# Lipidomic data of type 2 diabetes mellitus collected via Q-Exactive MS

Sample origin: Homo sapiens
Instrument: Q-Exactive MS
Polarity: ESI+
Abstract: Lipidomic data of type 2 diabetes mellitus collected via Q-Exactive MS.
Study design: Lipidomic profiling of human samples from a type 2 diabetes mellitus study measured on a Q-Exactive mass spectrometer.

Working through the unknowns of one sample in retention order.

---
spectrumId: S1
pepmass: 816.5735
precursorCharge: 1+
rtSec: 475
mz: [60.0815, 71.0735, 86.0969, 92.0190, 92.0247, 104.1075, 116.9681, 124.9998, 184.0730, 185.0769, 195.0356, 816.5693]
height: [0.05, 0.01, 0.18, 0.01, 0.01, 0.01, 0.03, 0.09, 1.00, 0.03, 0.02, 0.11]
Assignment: Tentative composition C44H83NO10P+. Class: Glycerophospholipids.
Fragment ions: m/z 816.5693 C44H83NO10P+ (precursor); m/z 184.0730 C5H15NO4P+; m/z 124.9998 C2H6O4P+; m/z 86.0969 C5H12N+; m/z 60.0815 C3H10N+

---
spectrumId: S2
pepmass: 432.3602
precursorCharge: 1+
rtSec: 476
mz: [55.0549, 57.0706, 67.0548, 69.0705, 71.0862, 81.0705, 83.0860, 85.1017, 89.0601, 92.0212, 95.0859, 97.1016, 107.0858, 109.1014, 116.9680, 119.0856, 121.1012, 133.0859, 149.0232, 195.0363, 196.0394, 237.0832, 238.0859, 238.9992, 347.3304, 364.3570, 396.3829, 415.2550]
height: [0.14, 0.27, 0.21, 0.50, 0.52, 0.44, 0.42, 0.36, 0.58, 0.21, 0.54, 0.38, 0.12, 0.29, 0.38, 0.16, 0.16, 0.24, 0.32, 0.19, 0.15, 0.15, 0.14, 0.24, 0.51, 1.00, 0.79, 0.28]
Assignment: Small ions: 149.0232 C8H5O3+, 133.0859 C6H13O3+, 121.1012 C9H13+, 119.0856 C9H11+, 109.1014 C8H13+, 107.0858 C8H11+, 97.1016 C7H13+, 95.0859 C7H11+, 89.0601 C4H9O2+, 85.1017 C6H13+, 83.0860 C6H11+, 81.0705 C6H9+, 71.0862 C5H11+, 69.0705 C5H9+, 67.0548 C5H7+. No formula scored well. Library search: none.

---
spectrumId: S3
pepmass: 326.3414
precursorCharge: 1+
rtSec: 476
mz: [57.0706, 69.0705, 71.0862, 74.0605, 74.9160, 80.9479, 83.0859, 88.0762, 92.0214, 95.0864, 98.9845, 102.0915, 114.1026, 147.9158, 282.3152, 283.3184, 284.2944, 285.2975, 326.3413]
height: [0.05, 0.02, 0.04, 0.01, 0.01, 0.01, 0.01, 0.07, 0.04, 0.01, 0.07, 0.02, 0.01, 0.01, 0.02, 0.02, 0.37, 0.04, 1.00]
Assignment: Likely formula C21H43NO ([M+H]+, ion C21H44NO+).

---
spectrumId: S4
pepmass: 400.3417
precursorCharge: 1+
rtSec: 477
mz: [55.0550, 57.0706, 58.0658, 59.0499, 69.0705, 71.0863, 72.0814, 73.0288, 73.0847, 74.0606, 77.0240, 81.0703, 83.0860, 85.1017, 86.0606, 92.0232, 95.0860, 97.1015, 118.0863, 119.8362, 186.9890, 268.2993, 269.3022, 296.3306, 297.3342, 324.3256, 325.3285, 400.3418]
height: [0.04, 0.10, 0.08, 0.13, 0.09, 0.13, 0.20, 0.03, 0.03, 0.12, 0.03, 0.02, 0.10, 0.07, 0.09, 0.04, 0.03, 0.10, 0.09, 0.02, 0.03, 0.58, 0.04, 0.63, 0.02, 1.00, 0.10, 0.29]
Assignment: The ion is C23H46NO4+.

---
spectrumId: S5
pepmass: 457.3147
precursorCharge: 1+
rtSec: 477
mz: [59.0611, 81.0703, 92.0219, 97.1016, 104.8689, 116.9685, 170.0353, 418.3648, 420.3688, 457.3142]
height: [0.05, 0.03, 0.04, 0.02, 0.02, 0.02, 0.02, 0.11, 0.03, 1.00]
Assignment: Small ions: 97.1016 C7H13+, 81.0703 C6H9+. No formula scored well. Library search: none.

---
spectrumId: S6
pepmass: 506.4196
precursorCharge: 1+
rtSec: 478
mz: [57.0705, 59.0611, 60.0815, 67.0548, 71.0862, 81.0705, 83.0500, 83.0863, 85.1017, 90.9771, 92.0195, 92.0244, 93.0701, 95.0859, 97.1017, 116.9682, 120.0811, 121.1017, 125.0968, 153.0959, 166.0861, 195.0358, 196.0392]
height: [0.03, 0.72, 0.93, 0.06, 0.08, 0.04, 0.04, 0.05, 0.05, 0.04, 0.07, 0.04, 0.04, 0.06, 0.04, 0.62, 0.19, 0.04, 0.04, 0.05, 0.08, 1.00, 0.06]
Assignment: Small ions: 120.0811 C8H10N+, 95.0859 C7H11+, 85.1017 C6H13+, 71.0862 C5H11+, 67.0548 C5H7+. No formula scored well. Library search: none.

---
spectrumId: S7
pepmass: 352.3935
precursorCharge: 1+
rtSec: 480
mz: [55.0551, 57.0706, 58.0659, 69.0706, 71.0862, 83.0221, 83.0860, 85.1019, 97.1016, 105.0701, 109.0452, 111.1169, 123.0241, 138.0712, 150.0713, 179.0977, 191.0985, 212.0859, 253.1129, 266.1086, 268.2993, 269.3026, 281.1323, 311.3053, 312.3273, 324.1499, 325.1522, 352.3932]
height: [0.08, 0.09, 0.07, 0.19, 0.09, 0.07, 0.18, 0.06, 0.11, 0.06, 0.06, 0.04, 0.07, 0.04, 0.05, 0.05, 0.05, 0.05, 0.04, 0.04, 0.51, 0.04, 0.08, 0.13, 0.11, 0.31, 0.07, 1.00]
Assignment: Likely formula C24H49N ([M+H]+, ion C24H50N+).

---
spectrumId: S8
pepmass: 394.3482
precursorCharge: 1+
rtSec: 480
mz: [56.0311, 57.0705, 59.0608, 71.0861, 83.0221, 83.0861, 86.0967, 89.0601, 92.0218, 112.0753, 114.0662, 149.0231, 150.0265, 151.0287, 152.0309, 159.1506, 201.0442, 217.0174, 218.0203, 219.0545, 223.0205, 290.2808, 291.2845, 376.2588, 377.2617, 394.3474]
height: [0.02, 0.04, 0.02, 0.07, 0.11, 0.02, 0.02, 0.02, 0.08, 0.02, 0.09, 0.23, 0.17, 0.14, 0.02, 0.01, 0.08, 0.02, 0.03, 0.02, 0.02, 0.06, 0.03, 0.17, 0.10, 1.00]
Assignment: Small ions: 114.0662 C4H8N3O+, 89.0601 C4H9O2+, 86.0967 C5H12N+, 83.0861 C6H11+, 71.0861 C5H11+, 59.0608 C2H7N2+, 57.0705 C4H9+. No formula scored well. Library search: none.

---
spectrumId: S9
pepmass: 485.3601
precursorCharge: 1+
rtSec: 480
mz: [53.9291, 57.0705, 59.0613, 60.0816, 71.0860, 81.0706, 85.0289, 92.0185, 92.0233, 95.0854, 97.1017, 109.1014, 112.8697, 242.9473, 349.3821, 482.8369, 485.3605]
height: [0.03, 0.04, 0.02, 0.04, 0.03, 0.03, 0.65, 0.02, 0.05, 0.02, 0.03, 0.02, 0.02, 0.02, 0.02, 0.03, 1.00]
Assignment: Small ions: 85.0289 C4H5O2+, 71.0860 C5H11+, 57.0705 C4H9+. Ranked ion formulas (unconfirmed): C29H50NaO4+ (61% of fragment height). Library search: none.

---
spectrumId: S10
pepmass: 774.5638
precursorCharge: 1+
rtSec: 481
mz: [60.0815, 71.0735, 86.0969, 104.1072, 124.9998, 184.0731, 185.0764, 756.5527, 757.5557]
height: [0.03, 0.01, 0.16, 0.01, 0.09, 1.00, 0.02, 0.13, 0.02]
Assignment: Likely formula C42H80NO9P ([M+H]+, ion C42H81NO9P+).
Fragment ions: m/z 184.0731 C5H15NO4P+; m/z 124.9998 C2H6O4P+; m/z 86.0969 C5H12N+

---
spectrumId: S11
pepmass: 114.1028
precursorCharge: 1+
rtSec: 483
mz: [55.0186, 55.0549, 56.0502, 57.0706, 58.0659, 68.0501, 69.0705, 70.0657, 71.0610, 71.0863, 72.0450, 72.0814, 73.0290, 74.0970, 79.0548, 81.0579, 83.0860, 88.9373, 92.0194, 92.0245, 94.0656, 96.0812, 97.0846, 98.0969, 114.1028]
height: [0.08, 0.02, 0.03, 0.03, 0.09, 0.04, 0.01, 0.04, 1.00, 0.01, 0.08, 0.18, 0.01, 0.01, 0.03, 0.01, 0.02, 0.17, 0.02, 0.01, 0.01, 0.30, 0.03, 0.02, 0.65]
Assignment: Likely formula C5H11N3 ([M+H]+, ion C5H12N3+).
Fragment ions: m/z 114.1028 C5H12N3+ (precursor); m/z 72.0814 C4H10N+ (CH2N2 lost); m/z 71.0610 C3H7N2+ (C2H5N lost); m/z 70.0657 C4H8N+ (CH4N2 lost); m/z 58.0659 C3H8N+ (C2H4N2 lost)

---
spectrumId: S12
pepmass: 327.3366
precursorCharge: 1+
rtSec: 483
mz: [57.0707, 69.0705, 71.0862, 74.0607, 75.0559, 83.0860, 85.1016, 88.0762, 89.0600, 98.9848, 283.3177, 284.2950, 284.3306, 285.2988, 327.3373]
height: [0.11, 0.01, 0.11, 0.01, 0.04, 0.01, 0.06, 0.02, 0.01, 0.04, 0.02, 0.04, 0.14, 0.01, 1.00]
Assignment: Likely formula C20H42N2O ([M+H]+, ion C20H43N2O+).
Ranked candidates for C20H42N2O [M+H]+: 1-methyl-1-octadecylurea, CCCCCCCCCCCCCCCCCCN(C)C(N)=O, p=8%; nonadecylurea, CCCCCCCCCCCCCCCCCCCNC(N)=O, p=3%; not listed, p=89%
Fragment ions: m/z 327.3373 C20H43N2O+ (precursor); m/z 284.2950 C18H38NO+ (C2H5N lost); m/z 88.0762 C4H10NO+; m/z 85.1016 C6H13+; m/z 83.0860 C6H11+; m/z 75.0559 C2H7N2O+; m/z 74.0607 C3H8NO+; m/z 71.0862 C5H11+; m/z 69.0705 C5H9+; m/z 57.0707 C4H9+

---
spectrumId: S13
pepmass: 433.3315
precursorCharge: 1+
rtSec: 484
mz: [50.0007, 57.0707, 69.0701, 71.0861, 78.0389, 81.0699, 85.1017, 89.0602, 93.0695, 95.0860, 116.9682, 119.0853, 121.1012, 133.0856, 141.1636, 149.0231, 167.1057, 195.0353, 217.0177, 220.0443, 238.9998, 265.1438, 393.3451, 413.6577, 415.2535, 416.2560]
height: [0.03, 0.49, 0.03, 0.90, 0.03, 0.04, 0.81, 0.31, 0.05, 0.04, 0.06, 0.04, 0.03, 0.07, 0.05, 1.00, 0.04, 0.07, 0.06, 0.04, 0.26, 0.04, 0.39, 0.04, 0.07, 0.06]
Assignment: Likely formula C27H44O4 ([M+H]+, ion C27H45O4+).
Ranked candidates for C27H44O4 [M+H]+: CC(C)CCCCCCCOC(=O)c1ccccc1C(=O)OCCCCCCC(C)C, p=14%; 2-O-decyl 1-O-nonyl benzene-1,2-dicarboxylate, CCCCCCCCCCOC(=O)c1ccccc1C(=O)OCCCCCCCCC, p=9%; not listed, p=77%
Fragment ions: m/z 265.1438 C15H21O4+ (C12H24 lost); m/z 149.0231 C8H5O3+; m/z 141.1636 C10H21+; m/z 119.0853 C9H11+; m/z 95.0860 C7H11+; m/z 93.0695 C7H9+; m/z 85.1017 C6H13+; m/z 71.0861 C5H11+; m/z 57.0707 C4H9+

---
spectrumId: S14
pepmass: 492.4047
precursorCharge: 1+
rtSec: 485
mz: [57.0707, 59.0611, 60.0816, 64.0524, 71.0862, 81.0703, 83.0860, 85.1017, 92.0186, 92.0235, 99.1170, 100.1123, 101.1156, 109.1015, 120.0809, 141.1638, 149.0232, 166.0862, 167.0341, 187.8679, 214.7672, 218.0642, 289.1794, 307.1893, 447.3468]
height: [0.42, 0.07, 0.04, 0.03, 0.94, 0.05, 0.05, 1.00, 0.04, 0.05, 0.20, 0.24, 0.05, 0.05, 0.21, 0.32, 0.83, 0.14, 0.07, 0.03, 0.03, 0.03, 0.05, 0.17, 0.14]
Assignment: Tentative composition C30H54NO4+. Class: Benzene and substituted derivatives.
Fragment ions: m/z 447.3468 C28H47O4+ (C2H7N lost); m/z 167.0341 C8H7O4+; m/z 166.0862 C9H12NO2+; m/z 149.0232 C8H5O3+; m/z 141.1638 C10H21+; m/z 109.1015 C8H13+; m/z 99.1170 C7H15+; m/z 85.1017 C6H13+; m/z 83.0860 C6H11+; m/z 81.0703 C6H9+; m/z 71.0862 C5H11+; m/z 57.0707 C4H9+

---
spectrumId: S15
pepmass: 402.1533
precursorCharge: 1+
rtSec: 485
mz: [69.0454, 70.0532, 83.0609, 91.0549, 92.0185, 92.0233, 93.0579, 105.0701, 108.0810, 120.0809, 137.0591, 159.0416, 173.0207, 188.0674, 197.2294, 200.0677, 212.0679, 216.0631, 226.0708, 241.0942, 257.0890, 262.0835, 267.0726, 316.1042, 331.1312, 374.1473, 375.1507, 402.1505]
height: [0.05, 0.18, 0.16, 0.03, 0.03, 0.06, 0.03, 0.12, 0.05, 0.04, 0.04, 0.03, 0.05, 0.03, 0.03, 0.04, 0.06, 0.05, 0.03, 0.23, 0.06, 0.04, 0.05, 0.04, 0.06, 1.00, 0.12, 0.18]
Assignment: Small ions: 105.0701 C8H9+, 83.0609 C4H7N2+. Ranked ion formulas (unconfirmed): C15H25N5O6P+ (87% of fragment height). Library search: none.

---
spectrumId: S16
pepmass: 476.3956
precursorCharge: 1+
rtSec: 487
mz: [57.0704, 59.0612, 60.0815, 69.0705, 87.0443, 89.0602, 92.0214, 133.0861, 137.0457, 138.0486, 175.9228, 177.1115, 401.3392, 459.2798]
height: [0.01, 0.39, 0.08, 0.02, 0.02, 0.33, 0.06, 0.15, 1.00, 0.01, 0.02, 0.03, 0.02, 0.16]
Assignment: Small ions: 137.0457 C5H5N4O+, 133.0861 C6H13O3+, 89.0602 C4H9O2+, 60.0815 C3H10N+. No formula scored well. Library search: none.

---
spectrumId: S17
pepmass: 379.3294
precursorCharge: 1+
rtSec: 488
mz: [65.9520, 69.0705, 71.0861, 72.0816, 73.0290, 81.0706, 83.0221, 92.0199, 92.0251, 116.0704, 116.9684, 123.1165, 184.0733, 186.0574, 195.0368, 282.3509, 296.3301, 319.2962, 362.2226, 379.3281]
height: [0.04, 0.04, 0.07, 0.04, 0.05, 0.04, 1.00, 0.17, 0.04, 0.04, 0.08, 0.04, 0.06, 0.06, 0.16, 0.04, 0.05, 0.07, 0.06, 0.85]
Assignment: Small ions: 73.0290 C3H5O2+, 71.0861 C5H11+. No formula scored well. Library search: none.

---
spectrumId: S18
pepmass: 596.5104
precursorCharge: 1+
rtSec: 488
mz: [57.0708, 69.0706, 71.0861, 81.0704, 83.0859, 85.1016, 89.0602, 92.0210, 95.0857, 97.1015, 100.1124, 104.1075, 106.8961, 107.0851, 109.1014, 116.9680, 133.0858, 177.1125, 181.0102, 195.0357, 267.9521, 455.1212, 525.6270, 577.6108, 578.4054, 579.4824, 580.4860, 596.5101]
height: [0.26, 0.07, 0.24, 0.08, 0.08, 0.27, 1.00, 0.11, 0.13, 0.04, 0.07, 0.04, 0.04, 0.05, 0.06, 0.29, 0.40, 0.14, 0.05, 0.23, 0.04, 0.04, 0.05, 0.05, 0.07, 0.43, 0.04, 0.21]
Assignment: Tentatively CCCCCCCCCCCCCCCCCCOCCOCCOCCOCCOCCOCCOCCO or a related isomer (C32H66O8, [M+NH4]+).
Ranked candidates for C32H66O8 [M+NH4]+: CCCCCCCCCCCCCCCCCCOCCOCCOCCOCCOCCOCCOCCO, p=63%; not listed, p=37%
Fragment ions: m/z 596.5101 C32H70NO8+ (precursor); m/z 109.1014 C8H13+; m/z 107.0851 C8H11+; m/z 97.1015 C7H13+; m/z 95.0857 C7H11+; m/z 85.1016 C6H13+; m/z 83.0859 C6H11+; m/z 81.0704 C6H9+; m/z 71.0861 C5H11+; m/z 69.0706 C5H9+; m/z 57.0708 C4H9+

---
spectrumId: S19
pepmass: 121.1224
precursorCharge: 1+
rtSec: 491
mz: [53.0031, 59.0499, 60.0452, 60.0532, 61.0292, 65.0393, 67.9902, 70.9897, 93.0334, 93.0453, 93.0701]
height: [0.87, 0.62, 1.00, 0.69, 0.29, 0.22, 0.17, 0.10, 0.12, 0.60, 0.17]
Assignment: No formula scored well. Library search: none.
